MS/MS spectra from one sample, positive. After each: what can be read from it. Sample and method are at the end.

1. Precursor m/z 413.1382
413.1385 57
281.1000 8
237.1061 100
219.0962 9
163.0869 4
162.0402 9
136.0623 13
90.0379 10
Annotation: Likely formula C18H24N2O7S ([M+H]+, ion C18H25N2O7S+). (p = 0.78). Elutes at 125 s.
Peaks: 413.1385 C18H25N2O7S+ (precursor) | 237.1061 C12H17N2OS+ | 219.0962 C12H15N2S+ | 163.0869 C9H11N2O+ | 162.0402 C5H8NO5+ | 136.0623 C4H10NO4+ | 90.0379 C3H8NS+
Structure candidates for C18H24N2O7S [M+H]+, most likely first: O=C(O)C1OC(OCCc2ccc(NC3=NCCCS3)cc2)C(O)C(O)C1O (in silico) 17% | Cc1cc(OC2OC(C(=O)O)C(O)C(O)C2O)cc(C)c1NC1=NCCCS1 6% | none of these 77%

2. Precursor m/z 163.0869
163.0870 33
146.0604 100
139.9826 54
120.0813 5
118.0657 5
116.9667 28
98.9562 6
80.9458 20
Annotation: The ion is C9H11N2O+. Elutes at 126 s.

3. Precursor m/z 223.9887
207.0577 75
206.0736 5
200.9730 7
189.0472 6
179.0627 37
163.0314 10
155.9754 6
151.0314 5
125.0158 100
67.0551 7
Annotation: Reads as inorganic or metal-containing ion. A better scan would help confirm this. (p = 0.78). Elutes at 126 s.

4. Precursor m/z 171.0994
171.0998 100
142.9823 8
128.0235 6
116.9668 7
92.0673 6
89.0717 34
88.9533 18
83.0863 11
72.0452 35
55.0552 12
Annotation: Best ion formula, uncertain: C7H16NaO3+. Another ion of the same compound would help confirm this. Elutes at 128 s.

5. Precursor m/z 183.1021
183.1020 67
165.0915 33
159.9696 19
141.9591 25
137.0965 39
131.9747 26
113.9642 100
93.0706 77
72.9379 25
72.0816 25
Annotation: Likely formula C10H14O3 ([M+H]+, ion C10H15O3+). Much of the strong signal is not assigned to this ion. Elutes at 128 s.

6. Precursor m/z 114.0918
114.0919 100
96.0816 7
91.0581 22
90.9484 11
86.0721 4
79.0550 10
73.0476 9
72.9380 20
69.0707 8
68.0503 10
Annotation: Likely formula C6H11NO ([M+H]+, ion C6H12NO+). Elutes at 129 s.

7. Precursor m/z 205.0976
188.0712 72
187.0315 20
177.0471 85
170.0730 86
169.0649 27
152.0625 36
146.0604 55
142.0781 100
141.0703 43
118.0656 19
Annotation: Best ion formula, uncertain: C11H13N2O2+. Elutes at 130 s.

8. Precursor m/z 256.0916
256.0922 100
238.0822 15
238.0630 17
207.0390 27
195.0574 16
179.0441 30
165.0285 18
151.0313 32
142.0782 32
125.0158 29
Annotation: Mass differences fit H2O to 238.0822, C3H9NO2 to 165.0285. Elutes at 130 s.

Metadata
Sample origin: Mus musculus
MS platform: Q Exactive Plus
Health: influenza
Method: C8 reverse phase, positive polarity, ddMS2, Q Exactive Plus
Treatment: influenza A virus infection
Extract: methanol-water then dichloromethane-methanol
Material: plasma
Latitude and longitude as deposited: 35.19 N, 97.44 W
Study: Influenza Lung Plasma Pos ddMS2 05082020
